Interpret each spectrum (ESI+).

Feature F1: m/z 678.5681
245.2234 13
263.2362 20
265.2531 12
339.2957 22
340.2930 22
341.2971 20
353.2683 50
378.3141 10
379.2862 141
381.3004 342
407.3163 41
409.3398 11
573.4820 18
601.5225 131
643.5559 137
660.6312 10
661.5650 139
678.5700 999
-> Tentative composition C41H76NO6+. (p = 0.71). RT = 8.2 min.
Fragment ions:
678.5700 precursor
661.5650 C41H75NO5+•
643.5559 C41H73NO4+•
601.5225 C39H69O4+ loss of C2H7NO2
407.3163 C25H43O4+
381.3004 C23H41O4+
379.2862 C23H39O4+
353.2683 C21H37O4+
263.2362 C18H31O+

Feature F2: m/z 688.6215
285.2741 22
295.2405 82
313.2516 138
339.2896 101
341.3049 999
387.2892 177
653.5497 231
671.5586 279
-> Ranked ion formulas (unconfirmed): C44H82NO4+ (score 0.68, explains 61%). If C44H82NO4+: main product ions: 341.3049 C21H41O3+, 339.2896 C21H39O3+, 313.2516 C22H33O+, 295.2405 C22H31+. RT = 8.3 min

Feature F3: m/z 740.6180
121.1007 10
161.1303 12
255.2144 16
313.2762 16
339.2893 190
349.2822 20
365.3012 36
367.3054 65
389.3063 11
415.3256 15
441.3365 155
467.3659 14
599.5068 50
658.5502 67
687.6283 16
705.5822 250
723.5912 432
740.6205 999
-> C47H82NO5+; most likely C47H78O5 as [M+NH4]+. No structure assigned. (p = 0.88). RT = 8.3 min.
Fragment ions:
740.6205 precursor
723.5912 C47H79O5+ loss of NH3
705.5822 C47H77O4+ loss of H2O + NH3
658.5502 C42H74O5+•
599.5068 C39H67O4+
441.3365 C29H45O3+
339.2893 C21H39O3+

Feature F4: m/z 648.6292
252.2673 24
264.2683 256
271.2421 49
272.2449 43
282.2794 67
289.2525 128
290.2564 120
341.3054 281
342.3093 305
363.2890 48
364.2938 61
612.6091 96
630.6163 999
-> Tentatively the lipid Cer 42:2;O2 (C42H81NO3, [M+H]+). (p = 0.54). RT = 8.4 min.
Fragment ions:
630.6163 C42H80NO2+ loss of H2O
612.6091 C42H78NO+ loss of 2 H2O
341.3054 C21H41O3+
289.2525 C20H33O+
282.2794 C18H36NO+
271.2421 C20H31+
264.2683 C18H34N+

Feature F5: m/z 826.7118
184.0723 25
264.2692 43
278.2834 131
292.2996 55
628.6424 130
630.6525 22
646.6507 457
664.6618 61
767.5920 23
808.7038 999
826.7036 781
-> Precursor loses H2O to 808.7038, C6H12O6 to 646.6507. RT = 8.5 min

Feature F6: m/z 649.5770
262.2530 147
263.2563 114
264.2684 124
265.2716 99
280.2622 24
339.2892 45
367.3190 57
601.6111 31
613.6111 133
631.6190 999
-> Ion formula C41H77O5+; adduct and structure open. This ion alone may not settle the call. Much of the strong signal is not assigned to this ion. RT = 8.5 min

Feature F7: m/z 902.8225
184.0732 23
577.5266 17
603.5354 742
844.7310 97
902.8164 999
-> Tentative composition C57H108NO6+. RT = 8.6 min.
Fragment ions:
902.8164 precursor
603.5354 C39H71O4+

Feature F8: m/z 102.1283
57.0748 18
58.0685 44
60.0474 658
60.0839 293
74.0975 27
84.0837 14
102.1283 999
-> Tentative composition C6H16N+. RT = 8.6 min

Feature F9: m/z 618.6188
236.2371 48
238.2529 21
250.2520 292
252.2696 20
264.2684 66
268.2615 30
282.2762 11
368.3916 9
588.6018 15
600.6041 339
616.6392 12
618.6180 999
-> Ion formula C41H80NO2+; adduct and structure open. (p = 0.99). RT = 8.8 min.
Fragment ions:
618.6180 precursor
264.2684 C18H34N+
252.2696 C17H34N+
250.2520 C17H32N+
238.2529 C16H32N+
236.2371 C16H30N+

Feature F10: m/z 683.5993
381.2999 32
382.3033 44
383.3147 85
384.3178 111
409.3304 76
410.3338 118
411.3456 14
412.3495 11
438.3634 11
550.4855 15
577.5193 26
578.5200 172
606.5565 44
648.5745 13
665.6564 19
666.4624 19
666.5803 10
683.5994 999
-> Ion formula C41H80NO6+; adduct and structure open. What was isolated is the M+1 isotope of that ion. RT = 8.8 min

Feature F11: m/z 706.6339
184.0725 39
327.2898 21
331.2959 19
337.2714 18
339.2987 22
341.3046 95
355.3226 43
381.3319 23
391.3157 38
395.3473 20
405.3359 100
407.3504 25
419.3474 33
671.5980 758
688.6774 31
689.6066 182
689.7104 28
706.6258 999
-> Precursor loses NH3 to 689.6066, H2O + NH3 to 671.5980. RT = 8.9 min

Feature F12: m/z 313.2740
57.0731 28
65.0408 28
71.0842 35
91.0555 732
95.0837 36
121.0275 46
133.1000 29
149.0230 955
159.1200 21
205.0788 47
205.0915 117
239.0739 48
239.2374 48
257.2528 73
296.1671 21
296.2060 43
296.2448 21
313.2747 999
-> Ion formula C19H37O3+; adduct and structure open. May be an in-source fragment. RT = 8.9 min

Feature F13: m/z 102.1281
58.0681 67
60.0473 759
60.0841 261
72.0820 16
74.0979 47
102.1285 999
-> Tentative composition C6H16N+. RT = 9.1 min

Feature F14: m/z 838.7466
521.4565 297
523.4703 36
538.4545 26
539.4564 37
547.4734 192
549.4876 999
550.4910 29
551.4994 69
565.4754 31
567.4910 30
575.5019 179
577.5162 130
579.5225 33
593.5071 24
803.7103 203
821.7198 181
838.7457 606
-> C51H100NO7+; most likely C51H96O7 as [M+NH4]+. No structure assigned. (p = 0.94). RT = 9.1 min.
Fragment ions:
838.7457 precursor
821.7198 C51H97O7+ loss of NH3
803.7103 C51H95O6+ loss of H2O + NH3
577.5162 C37H69O4+
549.4876 C35H65O4+
521.4565 C33H61O4+

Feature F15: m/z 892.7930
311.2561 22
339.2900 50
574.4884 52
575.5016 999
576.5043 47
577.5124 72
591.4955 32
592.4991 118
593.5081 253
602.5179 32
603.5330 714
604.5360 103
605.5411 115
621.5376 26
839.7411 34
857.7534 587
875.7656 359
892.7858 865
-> Precursor loses NH3 to 875.7656, H2O + NH3 to 857.7534. RT = 9.3 min

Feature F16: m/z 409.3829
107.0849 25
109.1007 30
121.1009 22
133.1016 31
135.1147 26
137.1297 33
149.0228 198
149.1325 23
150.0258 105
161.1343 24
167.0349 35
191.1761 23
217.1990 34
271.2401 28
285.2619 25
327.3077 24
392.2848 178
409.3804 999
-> Tentative composition C30H49+. This spectrum alone may not be enough to confirm it. RT = 9.3 min

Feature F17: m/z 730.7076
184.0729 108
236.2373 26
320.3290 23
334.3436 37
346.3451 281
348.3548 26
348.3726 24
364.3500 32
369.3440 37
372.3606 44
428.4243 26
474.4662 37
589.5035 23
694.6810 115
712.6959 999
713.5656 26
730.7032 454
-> Precursor loses H2O to 712.6959. Ranked ion formulas (unconfirmed): C48H92NO3+ (score 0.96, explains 47%). Top candidate: [M+H]+ of C48H91NO3. If C48H92NO3+: peaks explained: 712.6959 C48H90NO2+, 346.3451 C24H44N+. RT = 9.3 min

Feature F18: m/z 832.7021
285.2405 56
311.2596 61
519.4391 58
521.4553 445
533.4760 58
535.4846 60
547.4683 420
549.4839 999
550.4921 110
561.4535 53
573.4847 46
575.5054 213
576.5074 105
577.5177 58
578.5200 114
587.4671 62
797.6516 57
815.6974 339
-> Tentative composition C51H94NO7+. RT = 9.4 min

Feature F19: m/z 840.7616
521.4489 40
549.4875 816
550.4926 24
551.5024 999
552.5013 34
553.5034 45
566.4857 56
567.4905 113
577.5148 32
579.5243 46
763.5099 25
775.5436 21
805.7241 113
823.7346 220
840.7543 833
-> Precursor loses NH3 to 823.7346, H2O + NH3 to 805.7241. RT = 9.4 min

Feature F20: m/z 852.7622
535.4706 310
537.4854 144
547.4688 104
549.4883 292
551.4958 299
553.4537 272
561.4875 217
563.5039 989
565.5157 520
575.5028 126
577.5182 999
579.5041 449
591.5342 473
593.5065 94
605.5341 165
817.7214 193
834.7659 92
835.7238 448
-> Tentative composition C52H102NO7+. RT = 9.4 min.
Fragment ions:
605.5341 C35H73O7+
591.5342 C38H71O4+
577.5182 C37H69O4+
565.5157 C36H69O4+
563.5039 C36H67O4+
549.4883 C35H65O4+
537.4854 C34H65O4+
535.4706 C34H63O4+

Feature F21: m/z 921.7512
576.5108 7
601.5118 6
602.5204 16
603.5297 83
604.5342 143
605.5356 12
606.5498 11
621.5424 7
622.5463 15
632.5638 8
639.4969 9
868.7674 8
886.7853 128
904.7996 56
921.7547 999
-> Ion formula C57H102NaO7+; adduct and structure open. This ion alone may not settle the call. RT = 9.5 min

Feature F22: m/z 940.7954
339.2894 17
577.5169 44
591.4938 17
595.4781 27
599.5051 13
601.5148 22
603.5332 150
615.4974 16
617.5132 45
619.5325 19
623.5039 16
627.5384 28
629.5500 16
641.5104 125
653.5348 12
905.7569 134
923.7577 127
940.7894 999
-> Precursor loses H2O + NH3 to 905.7569. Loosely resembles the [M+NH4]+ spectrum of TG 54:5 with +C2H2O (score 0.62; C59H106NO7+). RT = 9.6 min

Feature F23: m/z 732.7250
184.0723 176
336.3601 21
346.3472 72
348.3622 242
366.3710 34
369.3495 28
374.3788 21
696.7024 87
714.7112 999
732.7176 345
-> Tentatively the lipid Cer 48:2;O2 (C48H93NO3, [M+H]+). (p = 0.54). RT = 9.6 min.
Fragment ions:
732.7176 precursor
714.7112 C48H92NO2+ loss of H2O
696.7024 C48H90NO+ loss of 2 H2O
348.3622 C24H46N+
346.3472 C24H44N+

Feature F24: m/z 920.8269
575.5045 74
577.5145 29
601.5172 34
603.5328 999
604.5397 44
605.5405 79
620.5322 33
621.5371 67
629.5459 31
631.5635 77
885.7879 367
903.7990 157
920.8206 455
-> Tentative composition C57H110NO7+. RT = 9.6 min.
Fragment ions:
920.8206 precursor
903.7990 C57H107O7+ loss of NH3
885.7879 C57H105O6+ loss of H2O + NH3
631.5635 C41H75O4+
603.5328 C39H71O4+
575.5045 C37H67O4+

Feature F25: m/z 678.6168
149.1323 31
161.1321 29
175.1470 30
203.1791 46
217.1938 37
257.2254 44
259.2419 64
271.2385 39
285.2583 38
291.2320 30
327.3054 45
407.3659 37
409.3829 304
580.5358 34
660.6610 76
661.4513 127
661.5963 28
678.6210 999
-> Tentative composition C46H80NO2+. (p = 0.78). RT = 9.7 min.
Fragment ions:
678.6210 precursor
409.3829 C30H49+
407.3659 C30H47+
327.3054 C24H39+
291.2320 C19H31O2+
285.2583 C21H33+
259.2419 C19H31+
257.2254 C19H29+
217.1938 C16H25+
203.1791 C15H23+
161.1321 C12H17+
149.1323 C11H17+

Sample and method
Source: Homo sapiens
Study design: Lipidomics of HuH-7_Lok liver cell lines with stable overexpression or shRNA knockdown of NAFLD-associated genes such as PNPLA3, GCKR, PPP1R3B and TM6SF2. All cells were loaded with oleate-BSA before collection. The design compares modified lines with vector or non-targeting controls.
Sample metadata: dose: 200 µM oleate for 24 h; material: HuH-7_Lok liver cell line cells; medium: delipidated serum DMEM; strain: HuH-7_Lok; genotype: PNPLA3 knockdown (shRNA); treatment: BSA-oleate
Dataset: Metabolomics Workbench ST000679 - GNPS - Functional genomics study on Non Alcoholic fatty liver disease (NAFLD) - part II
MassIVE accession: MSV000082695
